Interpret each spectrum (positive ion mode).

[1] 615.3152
615.3151:33[C33H44N4NaO6+ precursor] 508.2109:2 491.2362:3 490.2313:9 468.2493:2 367.1623:3 366.1530:2 365.1407:5[C14H22N4NaO6+] 347.1275:7[C22H19O4+] 329.1176:5[C22H17O3+] 326.1559:8 325.1523:45 314.1552:18 313.1523:100 303.1695:11 281.1636:3 203.0876:5 202.0835:48[C10H13NNaO2+] 190.0837:4[C9H13NNaO2+] 181.1057:3 180.1011:24[C10H14NO2+] 146.0573:7[C7H9NNaO+]
Annotation: [M+Na]+ of C33H44N4O6; best candidate, uncertain: Urobilinogen, CCC1=C(C)C(Cc2[nH]c(Cc3[nH]c(CC4NC(=O)C(C)=C4CC)c(C)c3CCC(=O)O)c(CCC(=O)O)c2C)NC1=O. (p = 0.55). Retention 5.8 min.
Possible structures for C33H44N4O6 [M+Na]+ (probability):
  Urobilinogen, CCC1=C(C)C(Cc2[nH]c(Cc3[nH]c(CC4NC(=O)C(C)=C4CC)c(C)c3CCC(=O)O)c(CCC(=O)O)c2C)NC1=O 0.55
  CCC1=C(C)C(Cc2[nH]c(Cc3[nH]c(CC4NC(=O)C(CC)=C4C)c(C)c3CCC(=O)O)c(CCC(=O)O)c2C)NC1=O 0.16
  not listed 0.29

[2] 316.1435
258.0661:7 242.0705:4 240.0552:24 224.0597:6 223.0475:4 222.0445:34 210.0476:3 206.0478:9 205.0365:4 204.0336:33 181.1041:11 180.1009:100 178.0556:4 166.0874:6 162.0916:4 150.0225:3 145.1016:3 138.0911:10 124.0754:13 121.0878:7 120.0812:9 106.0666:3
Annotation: Probably not a sample metabolite as such: calcium adduct ion, CaC13H26NO5+. (p = 0.51). Retention 5.8 min.

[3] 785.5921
580.2665:4 413.2645:5 391.2848:24[C24H39O4+] 375.2813:5 374.2784:10 373.2707:37[C24H37O3+] 372.2580:4 358.2844:24 357.2782:100[C24H37O2+] 356.2660:9 355.2633:32[C24H35O2+] 354.2505:4 339.2702:11 337.2532:4 327.2682:13[C23H35O+] 309.2589:6 263.2020:6 261.1826:4 243.2176:5 195.1378:4 189.1622:4[C14H21+] 175.1488:6
Annotation: Tentative composition C48H81O8+. (p = 0.58). Retention 5.9 min.

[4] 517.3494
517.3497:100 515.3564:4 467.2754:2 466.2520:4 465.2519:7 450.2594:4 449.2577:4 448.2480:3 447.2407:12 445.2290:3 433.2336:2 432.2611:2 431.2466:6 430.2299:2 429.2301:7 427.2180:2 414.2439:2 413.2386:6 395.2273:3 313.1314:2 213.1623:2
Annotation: Tentative composition C31H49O6+. This scan alone may not settle the call. Retention 6.1 min.

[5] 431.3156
429.3281:5 429.2253:5 411.2203:10 395.2941:7[C27H39O2+ loss of 2 H2O] 355.2657:8 287.2017:8 276.0719:5 253.2016:6 173.1316:5[C13H17+] 161.1313:5[C12H17+] 147.1146:10 145.1010:14[C11H13+] 143.0836:9 135.0798:50[C9H11O+] 133.0989:8 129.0547:7[C6H9O3+] 123.1163:6[C9H15+] 119.0851:100[C9H11+] 107.0850:22[C8H11+] 97.1011:6[C7H13+] 93.0698:6[C7H9+] 91.0544:5[C7H7+]
Annotation: Tentative composition C27H43O4+. (p = 0.70). Retention 6.2 min.

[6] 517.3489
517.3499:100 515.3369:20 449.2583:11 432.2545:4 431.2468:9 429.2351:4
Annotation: Tentative composition C29H50NaO6+. This scan alone may not settle the call. Retention 6.3 min.

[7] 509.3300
286.0789:6 285.0794:19[C13H17O5S+] 247.0423:4[C13H11O3S+] 246.0518:9 245.0467:100[C10H13O5S+] 215.0253:3 206.1266:6 205.1209:31[C13H17O2+] 166.0956:7 165.0896:52[C10H13O2+]
Annotation: Likely formula C29H48O5S ([M+H]+, ion C29H49O5S+). (p = 0.88). Retention 6.9 min.
Possible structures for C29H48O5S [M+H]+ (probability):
  Cc1c(C)c2c(c(C)c1OS(=O)(=O)O)CCC(C)(C=CCC(C)CCCC(C)CCCC(C)C)O2 (in silico) 0.10
  not listed 0.90

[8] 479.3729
452.2719:4 451.2702:21 441.3371:5 433.2628:11 421.2683:6 416.2570:5 415.2520:4 397.2429:11 232.1419:6 218.1221:5 205.1202:25 203.1071:11[C13H15O2+] 199.1096:4 191.1047:8 177.0915:8 166.0933:11 165.0902:100[C10H13O2+] 149.0941:7 109.1015:7[C8H13+] 95.0850:8[C7H11+]
Annotation: Likely formula C29H50O5 ([M+H]+, ion C29H51O5+). (p = 0.76). Retention 7.3 min.
Possible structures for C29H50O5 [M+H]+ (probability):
  Cc1c(C)c2c(c(C)c1O)CCC(C)(CCCC(C)CCCC(C)(O)CCC(O)C(C)(C)O)O2 0.45
  CCC(O)C(O)CCC(C)(O)CCCC(C)CCCC1(C)CCc2c(C)c(O)c(C)c(C)c2O1 0.06
  Cc1c(C)c2c(c(C)c1O)CCC(C)(CCCC(CO)CCCC(CO)CCCC(C)CO)O2 0.06
  not listed 0.43

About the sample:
Species: Acinonyx jubatus
Mass spectrometer: maXis
Run details: material: feces; treatment: diet change to new meat diet; health: healthy; method: C18 positive ESI maXis; time: Pre-transition
Study: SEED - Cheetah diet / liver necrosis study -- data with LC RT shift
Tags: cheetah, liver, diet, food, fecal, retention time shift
